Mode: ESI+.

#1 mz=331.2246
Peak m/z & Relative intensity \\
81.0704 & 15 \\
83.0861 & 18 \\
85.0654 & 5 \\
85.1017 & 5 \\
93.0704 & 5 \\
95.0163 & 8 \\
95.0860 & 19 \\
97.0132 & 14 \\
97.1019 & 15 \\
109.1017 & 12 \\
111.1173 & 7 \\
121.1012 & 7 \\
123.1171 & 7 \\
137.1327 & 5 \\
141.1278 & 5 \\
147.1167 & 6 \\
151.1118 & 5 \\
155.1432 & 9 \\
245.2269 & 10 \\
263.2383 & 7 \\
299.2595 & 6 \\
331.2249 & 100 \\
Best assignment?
Low-mass fragments fit 147.1167 C11H15+, 141.1278 C9H17O+, 137.1327 C10H17+, 123.1171 C9H15+, 121.1012 C9H13+, 111.1173 C8H15+, 109.1017 C8H13+, 97.1019 C7H13+, 95.0860 C7H11+, 93.0704 C7H9+, 85.1017 C6H13+, 85.0654 C5H9O+, 83.0861 C6H11+, 81.0704 C6H9+. Ranked ion formulas (unconfirmed): C19H32NaO3+ (score 0.41, explains 85%). Observed at 6.8 min.

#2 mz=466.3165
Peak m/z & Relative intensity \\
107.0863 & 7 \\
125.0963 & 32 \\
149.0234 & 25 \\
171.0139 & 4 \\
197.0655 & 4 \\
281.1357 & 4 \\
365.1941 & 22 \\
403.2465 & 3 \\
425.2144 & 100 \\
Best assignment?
Ion formula probably C26H44NO6+. Much of the strong signal is not assigned to this ion. Observed at 6.8 min.

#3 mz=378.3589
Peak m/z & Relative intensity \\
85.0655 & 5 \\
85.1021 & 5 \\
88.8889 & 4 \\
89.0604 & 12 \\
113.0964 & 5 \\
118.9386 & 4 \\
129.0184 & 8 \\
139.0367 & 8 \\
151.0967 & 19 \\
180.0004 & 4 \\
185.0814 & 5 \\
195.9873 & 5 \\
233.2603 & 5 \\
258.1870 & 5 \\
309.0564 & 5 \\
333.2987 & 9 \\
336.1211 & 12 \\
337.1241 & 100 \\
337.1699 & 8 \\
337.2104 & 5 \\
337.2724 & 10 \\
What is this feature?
Low-mass fragments fit 113.0964 C7H13O+, 89.0604 C4H9O2+, 85.1021 C6H13+, 85.0655 C5H9O+. Observed at 6.9 min.

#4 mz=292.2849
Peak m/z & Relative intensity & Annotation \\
85.1018 & 43 & C6H13+ \\
89.0602 & 69 &  \\
95.0496 & 3 &  \\
99.1173 & 4 &  \\
107.0707 & 100 & C4H11O3+ \\
117.0913 & 12 & C6H13O2+ \\
135.1016 & 8 & C6H15O3+ \\
153.0694 & 5 &  \\
233.0368 & 4 &  \\
251.0468 & 69 &  \\
275.2579 & 24 & C16H35O3+ (loss of NH3) \\
Which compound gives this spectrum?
Tentatively 2-(2-dodecoxyethoxy)ethanol, CCCCCCCCCCCCOCCOCCO or a related isomer (C16H34O3, [M+NH4]+). Likely class: Organooxygen compounds. Observed at 6.9 min.
Possible structures for C16H34O3 [M+NH4]+ (probability): 2-(2-dodecoxyethoxy)ethanol, CCCCCCCCCCCCOCCOCCO (0.51); 2-[2-(10-methylundecoxy)ethoxy]ethanol, CC(C)CCCCCCCCCOCCOCCO (0.04); 2-[2-(9-methylundecoxy)ethoxy]ethanol, CCC(C)CCCCCCCCOCCOCCO (0.03); other (0.42)

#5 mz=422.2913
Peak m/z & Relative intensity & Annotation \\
83.0861 & 5 & C6H11+ \\
89.0604 & 3 &  \\
109.1016 & 39 & C8H13+ \\
113.0963 & 6 & C7H13O+ \\
127.1120 & 100 & C8H15O+ \\
149.0234 & 43 & C8H5O3+ \\
195.1233 & 7 & C8H19O5+ \\
377.3282 & 4 &  \\
381.2388 & 7 &  \\
Best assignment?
Ion formula probably C24H40NO5+. Observed at 7.0 min.

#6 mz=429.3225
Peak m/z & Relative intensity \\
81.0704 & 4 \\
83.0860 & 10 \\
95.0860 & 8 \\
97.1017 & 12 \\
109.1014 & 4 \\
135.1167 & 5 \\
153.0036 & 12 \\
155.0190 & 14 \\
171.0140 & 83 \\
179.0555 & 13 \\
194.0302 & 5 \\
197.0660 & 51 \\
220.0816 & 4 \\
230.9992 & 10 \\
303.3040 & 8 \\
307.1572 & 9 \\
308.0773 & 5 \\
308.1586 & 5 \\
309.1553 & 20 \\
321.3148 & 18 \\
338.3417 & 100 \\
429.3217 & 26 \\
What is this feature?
Low-mass fragments fit 97.1017 C7H13+, 95.0860 C7H11+, 83.0860 C6H11+. Observed at 7.3 min.

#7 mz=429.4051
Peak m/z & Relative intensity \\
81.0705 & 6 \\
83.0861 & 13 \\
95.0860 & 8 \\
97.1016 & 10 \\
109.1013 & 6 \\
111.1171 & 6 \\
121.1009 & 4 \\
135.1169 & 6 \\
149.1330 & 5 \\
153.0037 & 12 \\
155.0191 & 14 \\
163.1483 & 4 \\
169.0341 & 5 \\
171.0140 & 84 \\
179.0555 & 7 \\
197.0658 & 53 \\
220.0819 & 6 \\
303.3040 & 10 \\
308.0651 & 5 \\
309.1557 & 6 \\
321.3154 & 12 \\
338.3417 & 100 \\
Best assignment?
Ion formula probably C25H53N2O3+. Observed at 7.3 min.

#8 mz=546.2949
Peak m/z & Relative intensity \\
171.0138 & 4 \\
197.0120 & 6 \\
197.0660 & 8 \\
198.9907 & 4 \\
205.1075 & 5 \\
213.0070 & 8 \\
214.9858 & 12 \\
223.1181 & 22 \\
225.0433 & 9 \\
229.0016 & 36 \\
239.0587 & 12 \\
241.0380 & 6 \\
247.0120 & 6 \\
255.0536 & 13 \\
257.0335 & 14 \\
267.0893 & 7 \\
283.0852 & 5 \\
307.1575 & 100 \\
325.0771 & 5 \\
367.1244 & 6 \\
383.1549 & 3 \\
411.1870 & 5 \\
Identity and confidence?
Ranked ion formulas (unconfirmed): C23H48NO11S+ (score 0.84, explains 93%). If right, neutral C23H44O11S, [M+NH4]+. Assuming C23H48NO11S+: fragments: 411.1870 C17H31O11+, 307.1575 C14H27O5S+, 283.0852 C10H19O7S+, 257.0335 C7H13O8S+, 255.0536 C8H15O7S+, 247.0120 C5H11O9S+, 241.0380 C7H13O7S+, 239.0587 C8H15O6S+, 229.0016 C5H9O8S+, 225.0433 C7H13O6S+, 223.1181 C9H19O6+, 214.9858 C4H7O8S+, 213.0070 C5H9O7S+, 205.1075 C9H17O5+, 197.0660 C6H13O7+, 197.0120 C5H9O6S+, 171.0138 C3H7O8+. Observed at 7.4 min.

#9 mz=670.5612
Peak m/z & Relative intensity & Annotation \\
79.0548 & 11 & C6H7+ \\
81.0704 & 43 & C6H9+ \\
83.0863 & 20 & C6H11+ \\
93.0705 & 14 & C7H9+ \\
95.0860 & 48 & C7H11+ \\
97.1016 & 11 & C7H13+ \\
105.0702 & 9 & C8H9+ \\
107.0857 & 11 & C8H11+ \\
109.1015 & 26 & C8H13+ \\
119.0859 & 10 & C9H11+ \\
121.1014 & 18 & C9H13+ \\
123.1171 & 14 & C9H15+ \\
135.1171 & 12 & C10H15+ \\
147.1170 & 12 & C11H15+ \\
149.1328 & 9 & C11H17+ \\
161.1325 & 10 & C12H17+ \\
261.2216 & 10 & C18H29O+ \\
263.2380 & 9 & C18H31O+ \\
337.2738 & 67 & C21H37O3+ \\
339.2882 & 16 &  \\
599.5035 & 100 & C39H67O4+ (loss of H9NO3) \\
617.5127 & 66 &  \\
Which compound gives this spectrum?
C39H76NO7+; most likely C39H72O7 as [M+NH4]+. No structure assigned. Observed at 7.6 min.

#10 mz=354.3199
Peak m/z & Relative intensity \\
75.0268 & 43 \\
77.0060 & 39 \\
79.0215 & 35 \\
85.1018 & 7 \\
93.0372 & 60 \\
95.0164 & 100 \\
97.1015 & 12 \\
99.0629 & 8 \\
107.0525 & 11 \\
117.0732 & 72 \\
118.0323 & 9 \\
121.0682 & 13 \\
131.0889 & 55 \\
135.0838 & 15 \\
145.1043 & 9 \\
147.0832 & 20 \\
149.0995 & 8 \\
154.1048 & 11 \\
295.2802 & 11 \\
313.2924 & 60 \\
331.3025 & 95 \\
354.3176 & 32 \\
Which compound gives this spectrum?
Low-mass fragments fit 97.1015 C7H13+, 85.1018 C6H13+. Observed at 7.7 min.

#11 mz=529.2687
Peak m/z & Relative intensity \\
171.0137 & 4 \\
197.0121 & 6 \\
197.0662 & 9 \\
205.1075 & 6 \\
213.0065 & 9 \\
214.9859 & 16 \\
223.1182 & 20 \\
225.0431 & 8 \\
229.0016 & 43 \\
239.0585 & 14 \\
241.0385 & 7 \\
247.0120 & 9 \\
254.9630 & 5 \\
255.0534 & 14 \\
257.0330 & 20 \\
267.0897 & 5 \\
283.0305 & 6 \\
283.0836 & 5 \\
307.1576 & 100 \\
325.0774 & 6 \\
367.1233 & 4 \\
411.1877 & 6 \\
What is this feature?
Ranked ion formulas (unconfirmed): C23H45O11S+ (score 0.78, explains 94%). If right, neutral C23H44O11S, [M+H]+. Assuming C23H45O11S+: assigned ions: 411.1877 C17H31O11+, 367.1233 C14H23O11+, 325.0774 C11H17O11+, 307.1576 C14H27O5S+, 283.0305 C8H11O11+, 267.0897 C10H19O6S+, 257.0330 C7H13O8S+, 255.0534 C8H15O7S+, 247.0120 C5H11O9S+, 241.0385 C7H13O7S+, 239.0585 C8H15O6S+, 229.0016 C5H9O8S+, 225.0431 C7H13O6S+, 223.1182 C9H19O6+, 214.9859 C4H7O8S+, 213.0065 C5H9O7S+, 205.1075 C9H17O5+, 197.0662 C6H13O7+, 197.0121 C5H9O6S+, 171.0137 C3H7O8+. Observed at 7.7 min.

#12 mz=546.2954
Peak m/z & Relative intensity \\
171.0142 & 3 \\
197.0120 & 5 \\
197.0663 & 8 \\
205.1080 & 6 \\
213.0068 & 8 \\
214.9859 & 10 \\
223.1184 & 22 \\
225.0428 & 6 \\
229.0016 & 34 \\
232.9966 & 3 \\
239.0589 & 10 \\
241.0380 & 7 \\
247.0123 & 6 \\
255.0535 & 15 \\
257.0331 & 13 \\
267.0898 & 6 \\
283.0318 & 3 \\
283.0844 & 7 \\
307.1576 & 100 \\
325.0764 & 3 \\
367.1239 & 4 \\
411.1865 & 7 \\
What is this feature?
Ranked ion formulas (unconfirmed): C23H48NO11S+ (score 0.67, explains 94%). If right, neutral C23H44O11S, [M+NH4]+. Assuming C23H48NO11S+: fragment formulas: 411.1865 C17H31O11+, 307.1576 C14H27O5S+, 257.0331 C7H13O8S+, 247.0123 C5H11O9S+, 241.0380 C7H13O7S+, 239.0589 C8H15O6S+, 229.0016 C5H9O8S+, 223.1184 C9H19O6+, 214.9859 C4H7O8S+, 213.0068 C5H9O7S+, 205.1080 C9H17O5+, 197.0663 C6H13O7+, 197.0120 C5H9O6S+. Observed at 7.9 min.

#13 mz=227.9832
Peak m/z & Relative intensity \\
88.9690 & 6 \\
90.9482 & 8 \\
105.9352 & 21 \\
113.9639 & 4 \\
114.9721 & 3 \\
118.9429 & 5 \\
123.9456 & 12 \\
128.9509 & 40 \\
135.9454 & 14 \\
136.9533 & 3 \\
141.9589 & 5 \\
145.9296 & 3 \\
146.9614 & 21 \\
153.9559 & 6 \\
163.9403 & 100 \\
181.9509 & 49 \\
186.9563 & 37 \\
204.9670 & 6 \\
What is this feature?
Reads as inorganic or metal-containing ion. Observed at 10.9 min.

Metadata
Acquired on: Q Exactive
This injection: run type: pooled QC
Project: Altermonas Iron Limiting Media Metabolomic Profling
